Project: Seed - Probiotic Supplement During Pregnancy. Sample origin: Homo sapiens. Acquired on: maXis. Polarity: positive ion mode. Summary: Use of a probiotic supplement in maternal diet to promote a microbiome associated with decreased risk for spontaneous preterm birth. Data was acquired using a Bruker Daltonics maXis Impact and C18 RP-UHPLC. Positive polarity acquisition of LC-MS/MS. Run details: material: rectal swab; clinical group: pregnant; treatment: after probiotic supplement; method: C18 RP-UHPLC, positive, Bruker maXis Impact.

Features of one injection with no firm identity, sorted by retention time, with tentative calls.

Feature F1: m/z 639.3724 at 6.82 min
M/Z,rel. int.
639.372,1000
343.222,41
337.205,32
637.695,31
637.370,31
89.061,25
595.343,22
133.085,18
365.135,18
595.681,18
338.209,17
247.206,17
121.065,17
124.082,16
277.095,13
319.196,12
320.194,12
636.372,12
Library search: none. Formula: undetermined. Fragments with one fitting formula: 89.061 C4H9O2+. Possible markers: 89.061 (polyethylene glycol unit).

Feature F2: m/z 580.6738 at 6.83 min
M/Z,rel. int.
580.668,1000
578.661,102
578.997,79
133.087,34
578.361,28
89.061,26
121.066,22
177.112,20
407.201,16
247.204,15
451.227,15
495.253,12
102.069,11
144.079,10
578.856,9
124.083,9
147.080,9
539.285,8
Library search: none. Formula: undetermined. Fragments with one fitting formula: 89.061 C4H9O2+. Possible markers: 89.061 (polyethylene glycol unit).

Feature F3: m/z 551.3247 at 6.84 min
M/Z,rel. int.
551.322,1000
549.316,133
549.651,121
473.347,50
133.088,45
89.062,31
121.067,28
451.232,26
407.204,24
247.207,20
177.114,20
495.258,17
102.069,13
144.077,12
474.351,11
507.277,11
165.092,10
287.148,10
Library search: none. Formula: undetermined. Precursor loses C4H8 to 495.258. Fragments with one fitting formula: 89.062 C4H9O2+. Possible markers: 89.062 (polyethylene glycol unit).

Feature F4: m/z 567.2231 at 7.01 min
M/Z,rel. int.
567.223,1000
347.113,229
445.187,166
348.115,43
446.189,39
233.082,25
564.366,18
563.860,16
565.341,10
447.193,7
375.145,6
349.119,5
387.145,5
Best ion formula, uncertain: C29H36NaO10+. A better scan would help confirm this. (p = 0.71).
Annotated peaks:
- 233.082: C13H13O4+
- 567.223: C29H36NaO10+ precursor

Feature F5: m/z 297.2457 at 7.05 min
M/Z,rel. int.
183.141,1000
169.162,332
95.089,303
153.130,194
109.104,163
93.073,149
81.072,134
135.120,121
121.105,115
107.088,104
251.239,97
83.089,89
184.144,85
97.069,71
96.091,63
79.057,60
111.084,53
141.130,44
Best ion formula, uncertain: C18H33O3+. A better scan would help confirm this. Much of the strong signal is not assigned to this ion.

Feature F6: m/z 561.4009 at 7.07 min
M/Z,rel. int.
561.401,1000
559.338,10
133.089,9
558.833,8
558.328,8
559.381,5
Best ion formula, uncertain: C28H58NaO9+. A better scan would help confirm this.

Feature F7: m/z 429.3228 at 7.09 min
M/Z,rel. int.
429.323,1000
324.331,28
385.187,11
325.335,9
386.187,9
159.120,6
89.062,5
Best ion formula, uncertain: C24H45O6+. A better scan would help confirm this.

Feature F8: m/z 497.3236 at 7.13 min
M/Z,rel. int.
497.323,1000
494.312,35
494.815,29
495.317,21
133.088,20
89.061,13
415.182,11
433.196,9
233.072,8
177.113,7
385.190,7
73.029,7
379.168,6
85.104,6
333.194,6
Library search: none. Formula: undetermined. Fragments with one fitting formula: 89.061 C4H9O2+, 73.029 C3H5O2+. Possible markers: 89.061 (polyethylene glycol unit).

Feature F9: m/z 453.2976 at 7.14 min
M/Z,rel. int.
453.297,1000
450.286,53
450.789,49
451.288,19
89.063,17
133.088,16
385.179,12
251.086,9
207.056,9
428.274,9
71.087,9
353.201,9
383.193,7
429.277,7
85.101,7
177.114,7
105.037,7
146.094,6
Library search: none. Formula: undetermined. Fragments with one fitting formula: 85.101 C6H13+, 71.087 C5H11+.

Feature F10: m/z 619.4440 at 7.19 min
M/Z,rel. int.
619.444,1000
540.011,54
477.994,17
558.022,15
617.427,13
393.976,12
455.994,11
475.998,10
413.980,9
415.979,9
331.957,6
Best ion formula, uncertain: C31H64NaO10+. Another ion of the same compound would help confirm this.

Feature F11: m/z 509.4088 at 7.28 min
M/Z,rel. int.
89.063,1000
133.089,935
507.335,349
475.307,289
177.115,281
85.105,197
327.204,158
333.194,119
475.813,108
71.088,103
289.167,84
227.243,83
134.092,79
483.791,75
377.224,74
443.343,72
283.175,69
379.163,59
Best ion formula, uncertain: C27H57O8+. A better scan would help confirm this. Much of the strong signal is not assigned to this ion.

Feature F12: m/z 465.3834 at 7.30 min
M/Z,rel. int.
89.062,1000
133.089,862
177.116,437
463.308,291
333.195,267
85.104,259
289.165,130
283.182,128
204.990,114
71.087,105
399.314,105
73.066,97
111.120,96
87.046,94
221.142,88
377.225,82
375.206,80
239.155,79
Best ion formula, uncertain: C25H53O7+. A better scan would help confirm this. Much of the strong signal is not assigned to this ion.

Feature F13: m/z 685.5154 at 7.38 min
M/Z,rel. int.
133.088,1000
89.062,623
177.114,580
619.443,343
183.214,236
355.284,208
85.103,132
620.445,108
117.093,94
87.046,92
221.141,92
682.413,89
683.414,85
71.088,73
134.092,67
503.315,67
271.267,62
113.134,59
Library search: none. Formula: undetermined. Fragments with one fitting formula: 117.093 C6H13O2+, 113.134 C8H17+.

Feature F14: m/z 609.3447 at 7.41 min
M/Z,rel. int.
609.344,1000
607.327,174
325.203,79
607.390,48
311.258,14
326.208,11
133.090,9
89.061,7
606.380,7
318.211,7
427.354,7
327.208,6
Best ion formula, uncertain: C34H50NaO8+.

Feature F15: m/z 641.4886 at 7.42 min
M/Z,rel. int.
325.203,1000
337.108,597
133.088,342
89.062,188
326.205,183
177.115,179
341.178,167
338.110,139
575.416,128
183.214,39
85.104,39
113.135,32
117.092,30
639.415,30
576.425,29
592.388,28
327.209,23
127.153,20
The ion is C33H69O11+. A better scan would help confirm this.
